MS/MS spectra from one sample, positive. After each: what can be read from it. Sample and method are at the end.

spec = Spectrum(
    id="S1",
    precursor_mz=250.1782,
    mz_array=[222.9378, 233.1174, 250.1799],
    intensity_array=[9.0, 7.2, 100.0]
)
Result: Tentative composition C15H24NO2+. A better scan would help confirm this. RT = 3.6 min

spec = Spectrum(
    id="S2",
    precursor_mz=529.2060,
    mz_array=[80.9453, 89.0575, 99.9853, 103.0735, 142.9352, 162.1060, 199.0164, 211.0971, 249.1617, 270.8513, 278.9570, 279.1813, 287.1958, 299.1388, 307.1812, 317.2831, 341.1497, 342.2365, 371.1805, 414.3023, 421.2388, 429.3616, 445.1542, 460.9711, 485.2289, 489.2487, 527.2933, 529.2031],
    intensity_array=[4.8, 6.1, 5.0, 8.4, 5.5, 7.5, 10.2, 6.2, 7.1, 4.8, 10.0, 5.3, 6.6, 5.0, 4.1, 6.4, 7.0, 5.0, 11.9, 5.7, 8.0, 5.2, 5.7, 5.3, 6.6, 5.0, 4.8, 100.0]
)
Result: Tentative composition C26H34NaO10+. A better scan would help confirm this. RT = 3.6 min

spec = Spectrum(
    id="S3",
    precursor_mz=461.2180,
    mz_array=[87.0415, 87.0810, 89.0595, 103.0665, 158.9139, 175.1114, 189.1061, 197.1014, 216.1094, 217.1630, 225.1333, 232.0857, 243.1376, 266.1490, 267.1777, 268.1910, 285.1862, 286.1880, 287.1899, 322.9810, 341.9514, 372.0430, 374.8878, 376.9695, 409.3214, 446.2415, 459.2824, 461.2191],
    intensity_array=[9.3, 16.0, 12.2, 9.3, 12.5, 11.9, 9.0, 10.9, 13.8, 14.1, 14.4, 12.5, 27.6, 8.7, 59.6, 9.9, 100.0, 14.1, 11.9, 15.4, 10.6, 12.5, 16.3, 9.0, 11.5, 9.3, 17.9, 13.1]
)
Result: Tentative composition C25H33O8+. RT = 3.6 min

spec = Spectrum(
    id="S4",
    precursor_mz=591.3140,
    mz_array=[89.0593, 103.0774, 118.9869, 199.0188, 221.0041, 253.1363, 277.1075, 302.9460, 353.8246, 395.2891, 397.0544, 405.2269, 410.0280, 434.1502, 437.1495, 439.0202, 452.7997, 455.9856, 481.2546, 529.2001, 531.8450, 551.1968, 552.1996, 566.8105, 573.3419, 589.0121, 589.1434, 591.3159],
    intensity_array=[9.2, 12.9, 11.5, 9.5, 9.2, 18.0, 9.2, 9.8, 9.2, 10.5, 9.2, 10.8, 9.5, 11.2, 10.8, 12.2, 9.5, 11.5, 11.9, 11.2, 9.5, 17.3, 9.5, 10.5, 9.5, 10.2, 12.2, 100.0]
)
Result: Tentative composition C30H48NaO10+. A better scan would help confirm this. RT = 3.7 min

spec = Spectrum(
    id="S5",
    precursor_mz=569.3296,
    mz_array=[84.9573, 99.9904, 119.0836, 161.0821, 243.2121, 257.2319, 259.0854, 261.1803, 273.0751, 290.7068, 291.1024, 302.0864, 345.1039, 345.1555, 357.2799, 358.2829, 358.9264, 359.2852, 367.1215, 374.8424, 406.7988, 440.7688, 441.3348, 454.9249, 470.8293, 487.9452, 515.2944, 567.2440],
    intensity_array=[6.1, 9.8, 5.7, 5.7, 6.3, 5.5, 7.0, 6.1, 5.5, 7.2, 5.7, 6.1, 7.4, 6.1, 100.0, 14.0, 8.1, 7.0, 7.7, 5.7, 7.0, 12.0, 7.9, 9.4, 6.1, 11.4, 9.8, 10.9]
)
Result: Tentative composition C30H49O10+. (p = 0.53). RT = 3.7 min.
Fragment ions: m/z 119.0836 C9H11+; m/z 243.2121 C18H27+; m/z 273.0751 C15H13O5+; m/z 291.1024 C19H15O3+; m/z 345.1555 C16H25O8+; m/z 357.2799 C24H37O2+; m/z 515.2944 C30H43O7+

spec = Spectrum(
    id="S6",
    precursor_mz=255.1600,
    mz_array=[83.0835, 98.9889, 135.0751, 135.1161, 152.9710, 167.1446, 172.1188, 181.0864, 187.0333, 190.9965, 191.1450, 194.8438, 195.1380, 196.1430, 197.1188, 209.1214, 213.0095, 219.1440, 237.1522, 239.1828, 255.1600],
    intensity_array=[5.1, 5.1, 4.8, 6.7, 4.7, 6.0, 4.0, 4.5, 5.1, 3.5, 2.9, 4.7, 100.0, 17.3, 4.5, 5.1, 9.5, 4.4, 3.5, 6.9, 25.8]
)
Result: C14H23O4+; most likely C14H22O4 as [M+H]+. No structure assigned. A better scan would help confirm this. (p = 0.85). RT = 3.7 min.
Fragment ions: m/z 83.0835 C6H11+; m/z 135.1161 C10H15+; m/z 181.0864 C10H13O3+; m/z 195.1380 C12H19O2+; m/z 255.1600 C14H23O4+ (precursor)

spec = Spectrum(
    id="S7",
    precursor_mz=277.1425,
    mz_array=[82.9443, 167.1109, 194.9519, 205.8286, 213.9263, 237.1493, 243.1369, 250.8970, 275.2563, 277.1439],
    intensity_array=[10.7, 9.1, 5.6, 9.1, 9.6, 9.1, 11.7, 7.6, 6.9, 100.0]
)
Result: Tentative composition C16H21O4+. A better scan would help confirm this. RT = 3.7 min

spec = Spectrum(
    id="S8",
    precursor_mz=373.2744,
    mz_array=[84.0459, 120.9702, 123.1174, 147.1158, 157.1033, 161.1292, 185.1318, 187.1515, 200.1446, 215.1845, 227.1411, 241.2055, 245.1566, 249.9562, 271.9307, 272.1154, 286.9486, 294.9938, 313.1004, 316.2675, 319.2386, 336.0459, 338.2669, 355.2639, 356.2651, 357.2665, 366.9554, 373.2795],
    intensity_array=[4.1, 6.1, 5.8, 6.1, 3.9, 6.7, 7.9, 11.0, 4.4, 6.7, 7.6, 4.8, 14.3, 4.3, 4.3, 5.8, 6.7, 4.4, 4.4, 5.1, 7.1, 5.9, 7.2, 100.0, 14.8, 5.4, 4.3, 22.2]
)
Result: C24H37O3+; most likely C24H36O3 as [M+H]+. No structure assigned. (p = 0.79). RT = 3.7 min.
Fragment ions: m/z 123.1174 C9H15+; m/z 147.1158 C11H15+; m/z 185.1318 C14H17+; m/z 227.1411 C16H19O+; m/z 319.2386 C24H31+; m/z 355.2639 C24H35O2+

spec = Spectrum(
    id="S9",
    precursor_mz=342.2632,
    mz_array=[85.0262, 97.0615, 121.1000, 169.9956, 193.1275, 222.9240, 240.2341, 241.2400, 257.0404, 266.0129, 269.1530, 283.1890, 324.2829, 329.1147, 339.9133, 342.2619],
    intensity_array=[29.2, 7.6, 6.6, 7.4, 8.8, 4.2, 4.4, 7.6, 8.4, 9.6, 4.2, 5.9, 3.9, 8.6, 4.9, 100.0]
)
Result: Tentative composition C19H36NO4+. A better scan would help confirm this. RT = 3.7 min

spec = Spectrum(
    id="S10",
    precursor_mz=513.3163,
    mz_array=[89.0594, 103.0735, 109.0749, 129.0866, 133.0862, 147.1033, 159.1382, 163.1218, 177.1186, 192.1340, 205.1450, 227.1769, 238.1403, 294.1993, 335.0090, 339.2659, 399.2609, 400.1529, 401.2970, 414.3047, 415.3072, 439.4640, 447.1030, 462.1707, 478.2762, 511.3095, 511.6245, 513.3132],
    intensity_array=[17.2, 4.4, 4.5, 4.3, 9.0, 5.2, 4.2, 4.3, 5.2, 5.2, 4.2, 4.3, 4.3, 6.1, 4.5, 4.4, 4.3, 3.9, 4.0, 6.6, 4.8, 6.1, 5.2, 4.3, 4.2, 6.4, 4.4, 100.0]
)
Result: Mass differences fit H2O + NH3 to 478.2762. By mass alone: 89.0594 C4H9O2+. No formula scored well. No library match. RT = 3.7 min

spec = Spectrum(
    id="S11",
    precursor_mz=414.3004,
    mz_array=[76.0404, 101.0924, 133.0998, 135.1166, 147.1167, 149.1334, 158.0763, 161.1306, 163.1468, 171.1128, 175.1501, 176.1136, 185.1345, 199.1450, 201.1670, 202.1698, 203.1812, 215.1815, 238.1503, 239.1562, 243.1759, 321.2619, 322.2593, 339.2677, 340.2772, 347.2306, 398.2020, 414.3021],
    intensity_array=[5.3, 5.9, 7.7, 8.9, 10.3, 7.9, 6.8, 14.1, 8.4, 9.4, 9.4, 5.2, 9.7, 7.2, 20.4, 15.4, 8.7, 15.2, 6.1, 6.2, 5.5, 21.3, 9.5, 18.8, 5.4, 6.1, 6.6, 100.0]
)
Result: Composition C26H40NO3+; not identified further. May be an in-source fragment. RT = 3.7 min

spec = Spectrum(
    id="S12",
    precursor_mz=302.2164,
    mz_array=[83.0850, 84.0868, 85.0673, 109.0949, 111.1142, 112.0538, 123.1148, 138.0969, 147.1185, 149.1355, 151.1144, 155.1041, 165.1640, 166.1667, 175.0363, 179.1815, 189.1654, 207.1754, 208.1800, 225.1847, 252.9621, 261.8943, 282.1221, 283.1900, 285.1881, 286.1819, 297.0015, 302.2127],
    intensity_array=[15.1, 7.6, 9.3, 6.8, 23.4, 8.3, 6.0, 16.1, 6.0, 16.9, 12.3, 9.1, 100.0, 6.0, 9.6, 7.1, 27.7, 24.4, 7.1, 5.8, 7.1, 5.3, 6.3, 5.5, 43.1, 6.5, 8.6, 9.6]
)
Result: Composition C16H32NO2S+; not identified further. A better scan would help confirm this. (p = 0.94). RT = 3.8 min.
Fragment ions: m/z 83.0850 C6H11+; m/z 123.1148 C9H15+; m/z 147.1185 C8H19S+; m/z 165.1640 C12H21+; m/z 189.1654 C11H25S+; m/z 207.1754 C14H23O+; m/z 225.1847 C14H25O2+; m/z 285.1881 C16H29O2S+; m/z 286.1819 C15H28NO2S+; m/z 302.2127 C16H32NO2S+ (precursor)

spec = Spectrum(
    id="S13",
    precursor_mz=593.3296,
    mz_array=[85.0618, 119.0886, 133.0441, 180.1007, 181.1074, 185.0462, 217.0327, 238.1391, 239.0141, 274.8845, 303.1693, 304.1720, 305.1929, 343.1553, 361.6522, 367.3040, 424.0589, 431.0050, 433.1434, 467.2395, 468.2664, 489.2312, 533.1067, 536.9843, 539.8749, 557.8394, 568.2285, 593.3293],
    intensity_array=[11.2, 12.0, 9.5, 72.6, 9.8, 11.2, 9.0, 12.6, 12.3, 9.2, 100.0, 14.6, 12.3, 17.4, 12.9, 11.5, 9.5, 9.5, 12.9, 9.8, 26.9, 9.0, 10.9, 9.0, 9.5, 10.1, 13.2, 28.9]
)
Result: C33H45N4O6+; most likely C33H44N4O6 as [M+H]+. No structure assigned. (p = 0.84). RT = 3.8 min.
Fragment ions: m/z 180.1007 C10H14NO2+; m/z 238.1391 C8H20N3O5+; m/z 303.1693 C17H23N2O3+; m/z 467.2395 C28H35O6+; m/z 468.2664 C30H34N3O2+; m/z 489.2312 C29H33N2O5+; m/z 593.3293 C33H45N4O6+ (precursor)
Chance of each structure for C33H44N4O6 [M+H]+: 0.46 Urobilinogen, CCC1=C(C)C(Cc2[nH]c(Cc3[nH]c(CC4NC(=O)C(C)=C4CC)c(C)c3CCC(=O)O)c(CCC(=O)O)c2C)NC1=O; 0.54 something else

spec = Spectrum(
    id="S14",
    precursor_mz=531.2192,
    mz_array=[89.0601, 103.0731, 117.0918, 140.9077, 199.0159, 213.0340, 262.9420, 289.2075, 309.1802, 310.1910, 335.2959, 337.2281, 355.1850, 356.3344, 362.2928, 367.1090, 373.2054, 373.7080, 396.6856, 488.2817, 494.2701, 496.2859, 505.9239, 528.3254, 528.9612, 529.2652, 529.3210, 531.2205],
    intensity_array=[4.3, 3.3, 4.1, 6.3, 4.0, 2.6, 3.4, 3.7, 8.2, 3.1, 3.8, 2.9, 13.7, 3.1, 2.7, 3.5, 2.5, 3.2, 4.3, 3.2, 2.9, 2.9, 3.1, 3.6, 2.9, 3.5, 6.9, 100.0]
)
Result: Tentative composition C26H36NaO10+. RT = 3.8 min

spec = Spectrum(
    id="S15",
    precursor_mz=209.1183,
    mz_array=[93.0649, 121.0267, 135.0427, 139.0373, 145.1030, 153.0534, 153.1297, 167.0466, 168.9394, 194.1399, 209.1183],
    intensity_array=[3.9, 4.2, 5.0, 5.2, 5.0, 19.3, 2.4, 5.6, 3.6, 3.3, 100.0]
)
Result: Composition C12H17O3+; not identified further. A better scan would help confirm this. (p = 0.98). RT = 3.8 min.
Fragment ions: m/z 121.0267 C7H5O2+; m/z 135.0427 C8H7O2+; m/z 139.0373 C7H7O3+; m/z 153.0534 C8H9O3+; m/z 209.1183 C12H17O3+ (precursor)

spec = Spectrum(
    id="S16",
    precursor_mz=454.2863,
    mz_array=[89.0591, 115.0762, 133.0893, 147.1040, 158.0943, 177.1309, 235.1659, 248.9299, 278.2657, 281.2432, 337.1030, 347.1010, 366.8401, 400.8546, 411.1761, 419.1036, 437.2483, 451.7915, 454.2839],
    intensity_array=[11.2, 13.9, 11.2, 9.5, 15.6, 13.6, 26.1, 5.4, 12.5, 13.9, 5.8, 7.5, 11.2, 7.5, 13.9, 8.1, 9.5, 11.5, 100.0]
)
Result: By mass alone: 115.0762 C6H11O2+, 89.0591 C4H9O2+. No formula scored well. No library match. RT = 3.9 min

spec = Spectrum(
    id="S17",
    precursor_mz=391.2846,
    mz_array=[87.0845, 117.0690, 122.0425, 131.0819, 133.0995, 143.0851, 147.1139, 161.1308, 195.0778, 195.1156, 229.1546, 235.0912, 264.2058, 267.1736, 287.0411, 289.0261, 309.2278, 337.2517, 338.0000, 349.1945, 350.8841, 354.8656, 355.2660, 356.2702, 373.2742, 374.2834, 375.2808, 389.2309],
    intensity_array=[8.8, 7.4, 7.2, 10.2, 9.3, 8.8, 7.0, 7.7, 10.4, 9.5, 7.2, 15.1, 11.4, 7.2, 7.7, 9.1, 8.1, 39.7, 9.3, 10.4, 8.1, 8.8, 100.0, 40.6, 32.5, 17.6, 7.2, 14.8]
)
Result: Composition C24H39O4+; not identified further. Likely class: Steroids and steroid derivatives. (p = 1.00). RT = 3.9 min.
Fragment ions: m/z 117.0690 C9H9+; m/z 133.0995 C10H13+; m/z 143.0851 C11H11+; m/z 161.1308 C12H17+; m/z 195.0778 C14H11O+; m/z 195.1156 C15H15+; m/z 337.2517 C24H33O+; m/z 373.2742 C24H37O3+

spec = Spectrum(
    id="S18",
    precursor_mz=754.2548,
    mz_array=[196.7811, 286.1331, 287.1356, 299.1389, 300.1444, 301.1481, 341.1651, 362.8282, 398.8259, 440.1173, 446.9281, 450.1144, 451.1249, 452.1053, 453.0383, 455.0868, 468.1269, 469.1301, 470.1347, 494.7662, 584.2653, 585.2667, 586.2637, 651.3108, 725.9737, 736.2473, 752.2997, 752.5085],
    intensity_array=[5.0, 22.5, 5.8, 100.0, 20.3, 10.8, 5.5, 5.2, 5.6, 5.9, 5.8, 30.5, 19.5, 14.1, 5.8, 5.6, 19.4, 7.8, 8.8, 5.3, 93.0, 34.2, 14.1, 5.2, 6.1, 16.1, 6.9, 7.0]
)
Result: Tentative formulas, best first: C34H44NO18+ (91% of fragment height). Assuming C34H44NO18+: main product ions: 736.2473 C34H42NO17+, 586.2637 C31H40NO10+, 470.1347 C13H28NO17+, 468.1269 C24H22NO9+, 455.0868 C12H23O18+, 452.1053 C16H22NO14+, 440.1173 C19H22NO11+, 301.1481 C11H25O9+, 299.1389 C22H19O+. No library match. RT = 3.9 min

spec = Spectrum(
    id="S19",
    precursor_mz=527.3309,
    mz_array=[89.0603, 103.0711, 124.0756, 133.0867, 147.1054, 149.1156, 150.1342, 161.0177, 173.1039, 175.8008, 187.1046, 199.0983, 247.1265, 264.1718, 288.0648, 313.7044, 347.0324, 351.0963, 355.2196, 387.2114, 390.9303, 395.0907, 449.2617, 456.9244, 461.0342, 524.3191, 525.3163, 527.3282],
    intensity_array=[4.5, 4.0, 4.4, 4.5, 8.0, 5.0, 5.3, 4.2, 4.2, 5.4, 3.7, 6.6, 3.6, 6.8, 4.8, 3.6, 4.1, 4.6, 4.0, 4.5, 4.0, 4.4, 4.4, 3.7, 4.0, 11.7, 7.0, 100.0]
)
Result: The ion at 264.1718 would be the monomer if this is a proton-bound dimer. By mass alone: 149.1156 C7H17O3+, 89.0603 C4H9O2+. No formula scored well. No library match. RT = 4.0 min

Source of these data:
Species: Homo sapiens
Mass spectrometer: maXis
Study: DrugMetabolism
